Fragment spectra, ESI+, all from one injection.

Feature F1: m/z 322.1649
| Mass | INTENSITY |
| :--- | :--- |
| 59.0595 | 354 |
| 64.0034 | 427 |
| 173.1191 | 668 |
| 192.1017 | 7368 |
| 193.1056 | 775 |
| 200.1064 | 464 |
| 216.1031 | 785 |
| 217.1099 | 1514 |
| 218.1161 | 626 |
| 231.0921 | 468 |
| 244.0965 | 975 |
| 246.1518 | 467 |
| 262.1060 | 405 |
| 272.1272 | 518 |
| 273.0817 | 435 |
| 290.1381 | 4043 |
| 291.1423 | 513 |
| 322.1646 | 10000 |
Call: Ion formula probably C17H24NO5+. Observed at 100 s.
Annotated peaks: 192.1017 = C11H14NO2+; 200.1064 = C13H14NO+; 216.1031 = C13H14NO2+; 217.1099 = C13H15NO2+•; 244.0965 = C14H14NO3+ (loss of C3H10O2); 262.1060 = C14H16NO4+ (loss of C3H8O); 272.1272 = C16H18NO3+ (loss of CH6O2); 290.1381 = C16H20NO4+ (loss of CH4O); 322.1646 = C17H24NO5+ precursor

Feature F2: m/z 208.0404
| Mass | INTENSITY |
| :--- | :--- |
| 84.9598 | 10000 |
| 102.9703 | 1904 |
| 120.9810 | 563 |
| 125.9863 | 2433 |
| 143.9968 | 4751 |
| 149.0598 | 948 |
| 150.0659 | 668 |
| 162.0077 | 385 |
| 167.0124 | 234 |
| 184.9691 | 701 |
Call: Reads as inorganic or metal-containing ion. Observed at 101 s.

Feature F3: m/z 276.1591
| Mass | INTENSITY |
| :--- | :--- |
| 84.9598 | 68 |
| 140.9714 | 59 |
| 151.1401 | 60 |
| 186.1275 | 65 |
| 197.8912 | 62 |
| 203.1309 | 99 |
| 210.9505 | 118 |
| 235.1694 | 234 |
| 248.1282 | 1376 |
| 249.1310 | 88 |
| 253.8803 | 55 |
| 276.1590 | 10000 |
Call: Ion formula probably C16H22NO3+. Observed at 102 s.
Annotated peaks: 186.1275 = C13H16N+ (loss of C3H6O3); 248.1282 = C14H18NO3+ (loss of C2H4); 276.1590 = C16H22NO3+ precursor

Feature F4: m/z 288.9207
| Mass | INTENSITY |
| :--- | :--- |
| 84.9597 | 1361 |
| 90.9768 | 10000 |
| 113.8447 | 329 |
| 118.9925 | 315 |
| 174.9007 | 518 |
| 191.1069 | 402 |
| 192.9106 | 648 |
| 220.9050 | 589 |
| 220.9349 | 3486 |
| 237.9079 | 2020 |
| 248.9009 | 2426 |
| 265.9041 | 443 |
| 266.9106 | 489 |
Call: Reads as inorganic or metal-containing ion. Observed at 103 s.

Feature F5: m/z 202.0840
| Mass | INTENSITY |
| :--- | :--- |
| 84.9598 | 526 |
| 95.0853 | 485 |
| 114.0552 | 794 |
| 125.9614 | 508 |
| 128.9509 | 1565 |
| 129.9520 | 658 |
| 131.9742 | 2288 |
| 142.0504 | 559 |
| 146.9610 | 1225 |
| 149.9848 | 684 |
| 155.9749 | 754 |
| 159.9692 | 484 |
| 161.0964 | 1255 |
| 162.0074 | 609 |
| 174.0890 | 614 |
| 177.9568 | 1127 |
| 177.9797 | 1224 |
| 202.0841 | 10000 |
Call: Composition C10H13NNaO2+; not identified further. Another ion of the same compound would help confirm this. Observed at 103 s.

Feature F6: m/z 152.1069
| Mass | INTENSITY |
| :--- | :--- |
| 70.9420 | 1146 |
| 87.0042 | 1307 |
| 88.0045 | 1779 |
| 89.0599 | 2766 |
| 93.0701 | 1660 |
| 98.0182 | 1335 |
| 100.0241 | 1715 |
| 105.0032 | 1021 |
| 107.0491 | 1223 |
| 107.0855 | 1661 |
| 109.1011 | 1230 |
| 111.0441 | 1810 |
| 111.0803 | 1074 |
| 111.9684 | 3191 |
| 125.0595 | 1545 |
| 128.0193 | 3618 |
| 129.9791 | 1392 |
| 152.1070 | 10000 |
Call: Ion formula probably C9H14NO+. Much of the strong signal is not assigned to this ion. Observed at 104 s.

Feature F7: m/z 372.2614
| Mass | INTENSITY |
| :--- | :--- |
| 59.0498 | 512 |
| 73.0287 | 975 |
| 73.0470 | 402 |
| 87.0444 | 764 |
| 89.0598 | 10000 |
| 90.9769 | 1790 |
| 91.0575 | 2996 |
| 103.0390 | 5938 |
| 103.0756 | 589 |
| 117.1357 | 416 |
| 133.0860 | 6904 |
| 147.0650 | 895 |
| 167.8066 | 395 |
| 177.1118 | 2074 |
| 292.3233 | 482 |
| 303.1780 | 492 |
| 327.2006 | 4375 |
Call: C16H38NO8+; most likely C16H34O8 as [M+NH4]+. No structure assigned. Observed at 104 s.
Annotated peaks: 59.0498 = C3H7O+; 73.0287 = C3H5O2+; 87.0444 = C4H7O2+; 89.0598 = C4H9O2+; 103.0390 = C4H7O3+; 103.0756 = C5H11O2+; 133.0860 = C6H13O3+; 147.0650 = C6H11O4+; 177.1118 = C8H17O4+; 327.2006 = C14H31O8+ (loss of C2H7N)

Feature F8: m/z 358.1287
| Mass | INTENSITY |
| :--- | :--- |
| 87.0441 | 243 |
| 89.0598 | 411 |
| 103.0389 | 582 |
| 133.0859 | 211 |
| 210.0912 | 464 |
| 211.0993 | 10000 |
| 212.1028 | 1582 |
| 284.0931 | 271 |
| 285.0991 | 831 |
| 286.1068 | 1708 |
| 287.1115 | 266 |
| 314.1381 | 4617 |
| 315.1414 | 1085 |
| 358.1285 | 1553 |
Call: Losses from the precursor: CO2 to 314.1381. By mass alone: 103.0389 C4H7O3+. No formula scored well. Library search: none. Observed at 105 s.

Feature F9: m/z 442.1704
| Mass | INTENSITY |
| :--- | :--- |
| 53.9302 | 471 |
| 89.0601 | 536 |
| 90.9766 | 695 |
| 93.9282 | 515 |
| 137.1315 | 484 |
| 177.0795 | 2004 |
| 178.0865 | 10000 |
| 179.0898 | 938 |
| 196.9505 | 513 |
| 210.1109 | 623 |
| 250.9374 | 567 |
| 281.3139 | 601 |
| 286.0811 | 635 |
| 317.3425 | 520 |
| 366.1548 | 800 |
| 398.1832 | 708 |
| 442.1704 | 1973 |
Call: Ion formula probably C20H28NO10+. Observed at 105 s.
Annotated peaks: 89.0601 = C4H9O2+; 137.1315 = C10H17+; 177.0795 = C10H11NO2+•; 178.0865 = C10H12NO2+; 366.1548 = C18H24NO7+ (loss of C2H4O3); 398.1832 = C19H28NO8+ (loss of CO2); 442.1704 = C20H28NO10+ precursor

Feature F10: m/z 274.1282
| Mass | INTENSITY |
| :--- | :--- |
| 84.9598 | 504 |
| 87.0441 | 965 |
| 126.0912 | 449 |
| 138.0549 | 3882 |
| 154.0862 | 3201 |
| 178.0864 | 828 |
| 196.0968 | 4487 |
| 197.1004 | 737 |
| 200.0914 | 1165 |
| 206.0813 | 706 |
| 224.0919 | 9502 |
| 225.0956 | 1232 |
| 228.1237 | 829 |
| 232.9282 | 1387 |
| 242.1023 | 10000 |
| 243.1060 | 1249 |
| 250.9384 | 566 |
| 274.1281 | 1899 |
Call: C12H20NO6+; most likely C12H19NO6 as [M+H]+. No structure assigned. Observed at 105 s.
Annotated peaks: 87.0441 = C4H7O2+; 126.0912 = C7H12NO+; 138.0549 = C7H8NO2+; 154.0862 = C8H12NO2+; 178.0864 = C10H12NO2+ (loss of C2H8O4); 196.0968 = C10H14NO3+ (loss of C2H6O3); 200.0914 = C9H14NO4+ (loss of C3H6O2); 206.0813 = C11H12NO3+ (loss of CH8O3); 224.0919 = C11H14NO4+ (loss of CH6O2); 228.1237 = C11H18NO4+ (loss of CH2O2); 242.1023 = C11H16NO5+ (loss of CH4O); 274.1281 = C12H20NO6+ precursor

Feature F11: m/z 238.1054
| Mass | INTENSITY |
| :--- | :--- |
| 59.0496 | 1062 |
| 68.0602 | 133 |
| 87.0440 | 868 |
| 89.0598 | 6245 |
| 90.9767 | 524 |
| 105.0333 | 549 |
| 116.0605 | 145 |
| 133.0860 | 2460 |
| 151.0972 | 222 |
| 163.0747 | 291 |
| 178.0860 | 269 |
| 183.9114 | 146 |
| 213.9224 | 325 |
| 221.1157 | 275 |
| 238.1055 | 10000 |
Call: Ion formula probably C12H16NO4+. This scan alone may not settle the call. Observed at 106 s.
Annotated peaks: 59.0496 = C3H7O+; 87.0440 = C4H7O2+; 89.0598 = C4H9O2+; 105.0333 = C7H5O+; 133.0860 = C6H13O3+; 163.0747 = C10H11O2+ (loss of C2H5NO2); 178.0860 = C10H12NO2+ (loss of C2H4O2); 238.1055 = C12H16NO4+ precursor

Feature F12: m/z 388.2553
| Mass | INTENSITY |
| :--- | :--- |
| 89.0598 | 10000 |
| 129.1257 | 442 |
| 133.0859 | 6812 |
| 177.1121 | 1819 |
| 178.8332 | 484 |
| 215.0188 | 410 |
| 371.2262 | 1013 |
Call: [M+NH4]+ of C16H34O9; best candidate, uncertain: Octaethylene glycol, OCCOCCOCCOCCOCCOCCOCCOCCO. Likely class: Organooxygen compounds. Observed at 106 s.
Annotated peaks: 89.0598 = C4H9O2+; 133.0859 = C6H13O3+; 177.1121 = C8H17O4+; 371.2262 = C16H35O9+ (loss of NH3)
Chance of each structure for C16H34O9 [M+NH4]+: Octaethylene glycol, OCCOCCOCCOCCOCCOCCOCCOCCO: 0.52; other: 0.48

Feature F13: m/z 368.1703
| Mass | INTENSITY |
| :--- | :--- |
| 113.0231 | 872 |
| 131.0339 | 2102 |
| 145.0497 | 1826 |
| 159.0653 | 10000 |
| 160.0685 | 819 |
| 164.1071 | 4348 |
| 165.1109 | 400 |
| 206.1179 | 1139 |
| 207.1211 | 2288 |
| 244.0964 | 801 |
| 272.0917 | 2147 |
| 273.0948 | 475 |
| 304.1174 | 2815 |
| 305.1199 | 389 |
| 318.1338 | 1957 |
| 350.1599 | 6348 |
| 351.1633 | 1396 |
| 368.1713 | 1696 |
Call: C18H26NO7+; most likely C18H25NO7 as [M+H]+. No structure assigned. Observed at 107 s.
Annotated peaks: 113.0231 = C5H5O3+; 131.0339 = C5H7O4+; 145.0497 = C6H9O4+; 159.0653 = C7H11O4+; 164.1071 = C10H14NO+; 206.1179 = C12H16NO2+; 272.0917 = C15H14NO4+ (loss of C3H12O3); 304.1174 = C16H18NO5+ (loss of C2H8O2); 318.1338 = C17H20NO5+ (loss of CH6O2); 350.1599 = C18H24NO6+ (loss of H2O); 368.1713 = C18H26NO7+ precursor

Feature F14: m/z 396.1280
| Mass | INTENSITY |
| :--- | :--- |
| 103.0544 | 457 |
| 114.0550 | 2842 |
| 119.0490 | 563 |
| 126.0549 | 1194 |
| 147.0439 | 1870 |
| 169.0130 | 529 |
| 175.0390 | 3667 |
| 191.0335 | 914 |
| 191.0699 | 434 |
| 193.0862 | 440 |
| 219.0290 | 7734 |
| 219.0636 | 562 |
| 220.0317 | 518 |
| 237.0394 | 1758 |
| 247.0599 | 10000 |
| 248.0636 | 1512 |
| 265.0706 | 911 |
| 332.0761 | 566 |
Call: Ion formula probably C18H22NO9+. Another ion of the same compound would help confirm this. Observed at 107 s.
Annotated peaks: 103.0544 = C8H7+; 114.0550 = C5H8NO2+; 119.0490 = C8H7O+; 126.0549 = C6H8NO2+; 147.0439 = C9H7O2+; 169.0130 = C7H5O5+; 175.0390 = C10H7O3+; 191.0335 = C10H7O4+; 191.0699 = C11H11O3+; 193.0862 = C11H13O3+; 219.0290 = C11H7O5+; 237.0394 = C11H9O6+; 247.0599 = C13H11O5+; 265.0706 = C13H13O6+; 332.0761 = C16H14NO7+ (loss of C2H8O2)

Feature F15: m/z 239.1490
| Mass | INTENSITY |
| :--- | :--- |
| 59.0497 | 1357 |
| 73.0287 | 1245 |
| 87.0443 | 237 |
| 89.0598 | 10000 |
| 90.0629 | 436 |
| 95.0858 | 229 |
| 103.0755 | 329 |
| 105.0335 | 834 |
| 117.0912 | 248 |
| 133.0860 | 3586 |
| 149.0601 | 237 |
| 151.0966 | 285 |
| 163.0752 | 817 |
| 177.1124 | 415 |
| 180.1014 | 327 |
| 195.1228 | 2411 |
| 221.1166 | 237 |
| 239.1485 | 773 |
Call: [M+H]+ of C10H22O6, probably pentaethylene glycol, OCCOCCOCCOCCOCCO. Likely class: Organooxygen compounds. Observed at 108 s.
Annotated peaks: 59.0497 = C3H7O+; 73.0287 = C3H5O2+; 89.0598 = C4H9O2+; 105.0335 = C7H5O+; 133.0860 = C6H13O3+; 177.1124 = C8H17O4+ (loss of C2H6O2); 195.1228 = C8H19O5+ (loss of C2H4O); 239.1485 = C10H23O6+ precursor
Chance of each structure for C10H22O6 [M+H]+: pentaethylene glycol, OCCOCCOCCOCCOCCO: 0.73; other: 0.27

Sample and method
Species: Homo sapiens
Mass spectrometer: Q Exactive
Method: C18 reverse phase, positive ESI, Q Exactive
Run type: standard
Extract: ethanol-water (9:1)
Keywords: SEED, untargeted metabolomics, fecal
Accession: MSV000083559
